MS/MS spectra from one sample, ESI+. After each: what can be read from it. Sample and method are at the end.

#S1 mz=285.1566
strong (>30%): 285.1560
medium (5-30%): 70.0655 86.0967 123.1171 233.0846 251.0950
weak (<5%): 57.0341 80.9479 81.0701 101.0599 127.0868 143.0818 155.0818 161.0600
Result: Ion formula probably C12H21N4O4+. This scan alone may not settle the call. Eluted at 1.5 min.
Peaks: 57.0341 = C3H5O+; 70.0655 = C4H8N+; 81.0701 = C6H9+; 86.0967 = C5H12N+ loss of C7H9N3O4; 101.0599 = C5H9O2+ loss of C7H12N4O2; 123.1171 = C9H15+ loss of C3H6N4O4; 127.0868 = C6H11N2O+ loss of C6H10N2O3; 143.0818 = C6H11N2O2+ loss of C6H10N2O2; 155.0818 = C7H11N2O2+ loss of C5H10N2O2; 161.0600 = C10H9O2+ loss of C2H12N4O2; 285.1560 = precursor

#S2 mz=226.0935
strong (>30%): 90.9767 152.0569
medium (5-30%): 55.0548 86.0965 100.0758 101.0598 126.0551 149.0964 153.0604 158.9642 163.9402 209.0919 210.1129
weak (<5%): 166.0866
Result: Tentatively Acyclovir, Nc1nc(O)c2ncn(COCCO)c2n1 (C8H11N5O3, [M+H]+). Eluted at 1.8 min.
Peaks: 55.0548 = C4H7+ loss of C4H5N5O3; 86.0965 = C5H12N+ loss of C3N4O3; 100.0758 = C5H10NO+ loss of C3H2N4O2; 101.0598 = C5H9O2+ loss of C3H3N5O; 126.0551 = C6H8NO2+ loss of C2H4N4O; 152.0569 = C5H6N5O+ loss of C3H6O2
Chance of each structure for C8H11N5O3 [M+H]+: Acyclovir, Nc1nc(O)c2ncn(COCCO)c2n1, p=0.65; 2-amino-7-(2-hydroxyethoxymethyl)-1H-purin-6-one, Nc1nc2ncn(COCCO)c2c(=O)[nH]1, p=0.10; 2-amino-1-(2-hydroxyethoxymethyl)-7H-purin-6-one, Nc1nc2nc[nH]c2c(=O)n1COCCO, p=0.03; none of these, p=0.22

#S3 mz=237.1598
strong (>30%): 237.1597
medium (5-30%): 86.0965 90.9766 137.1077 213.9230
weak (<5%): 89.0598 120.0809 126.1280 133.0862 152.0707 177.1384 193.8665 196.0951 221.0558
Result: Ion formula probably C13H21N2O2+. Eluted at 1.9 min.

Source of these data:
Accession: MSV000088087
